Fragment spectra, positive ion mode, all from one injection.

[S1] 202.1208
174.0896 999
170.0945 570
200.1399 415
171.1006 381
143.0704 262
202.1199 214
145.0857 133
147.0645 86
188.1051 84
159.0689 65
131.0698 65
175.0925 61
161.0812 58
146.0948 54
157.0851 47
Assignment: Precursor loses C2H4 to 174.0896, CH4O to 170.0945. Small ions: 143.0704 C7H11O3+. RT 4.6 min.

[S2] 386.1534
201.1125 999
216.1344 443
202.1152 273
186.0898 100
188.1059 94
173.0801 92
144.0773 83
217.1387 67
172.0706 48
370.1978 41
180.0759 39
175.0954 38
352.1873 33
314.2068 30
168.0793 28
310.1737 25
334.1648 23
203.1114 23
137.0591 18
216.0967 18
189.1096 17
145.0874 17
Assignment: Ranked ion formulas (unconfirmed): C14H25N3NaO8+ (score 0.12, explains 80%). RT 4.8 min.

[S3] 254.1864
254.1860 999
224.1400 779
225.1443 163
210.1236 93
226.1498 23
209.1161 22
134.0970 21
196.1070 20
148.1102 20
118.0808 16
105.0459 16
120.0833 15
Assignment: Ranked ion formulas (unconfirmed): C13H24N3O2+ (score 0.43, explains 60%). RT 4.8 min.

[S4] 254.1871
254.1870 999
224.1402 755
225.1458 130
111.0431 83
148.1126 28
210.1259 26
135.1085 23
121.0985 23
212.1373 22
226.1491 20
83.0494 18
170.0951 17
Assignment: Ranked ion formulas (unconfirmed): C13H24N3O2+ (score 0.18, explains 67%). RT 4.8 min.

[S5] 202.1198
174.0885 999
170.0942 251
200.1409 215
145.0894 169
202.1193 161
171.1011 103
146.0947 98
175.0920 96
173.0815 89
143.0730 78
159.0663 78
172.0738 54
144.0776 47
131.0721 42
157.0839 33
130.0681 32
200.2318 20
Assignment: Precursor loses C2H4 to 174.0885, CH4O to 170.0942. RT 4.9 min.

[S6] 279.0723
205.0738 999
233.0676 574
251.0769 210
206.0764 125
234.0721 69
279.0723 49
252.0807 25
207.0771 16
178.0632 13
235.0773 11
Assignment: Precursor loses CO to 251.0769, CH2O2 to 233.0676. Ranked ion formulas (unconfirmed): C11H11N4O5+ (score 0.66, explains 74%). Top candidate: [M+H]+ of C11H10N4O5. If C11H11N4O5+: fragments: 251.0769 C10H11N4O4+, 233.0676 C10H9N4O3+. RT 5.1 min.

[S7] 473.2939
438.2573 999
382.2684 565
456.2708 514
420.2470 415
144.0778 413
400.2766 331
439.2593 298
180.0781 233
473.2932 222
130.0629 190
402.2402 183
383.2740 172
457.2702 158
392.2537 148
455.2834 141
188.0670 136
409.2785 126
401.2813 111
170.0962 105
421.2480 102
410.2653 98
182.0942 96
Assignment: Precursor loses H2O to 455.2834, H2O + NH3 to 438.2573, CH2O2 + H2O to 409.2785. Small ions: 170.0962 C12H12N+. RT 5.2 min.

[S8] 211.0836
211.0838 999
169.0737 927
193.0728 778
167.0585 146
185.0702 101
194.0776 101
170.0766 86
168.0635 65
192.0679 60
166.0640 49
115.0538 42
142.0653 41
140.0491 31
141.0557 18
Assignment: Precursor loses H2O to 193.0728, C2H2O to 169.0737. Ranked ion formulas (unconfirmed): C8H11N4O3+ (score 0.13, explains 54%). RT 5.3 min.

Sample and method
Source given for the study: food metagenome
Instrument: maXis
Study design: Untargeted metabolomics of diverse complex food samples, including condiments, sauces, spices and sweeteners, extracted with ethanol. The study is a survey of food chemistry with no designed group comparison.
Preparation in this study: Standard ethanol extraction; C18 reversed-phase UHPLC on a Bruker maXis Impact, positive-mode LC-MS/MS.
Run details: extract: ethanol; material: sumac; method: C18 RP-UHPLC, positive mode, maXis Impact
Study: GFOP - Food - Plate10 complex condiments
Tags: Global FoodOmics, GFOP, food, complex, condiment, metabolome
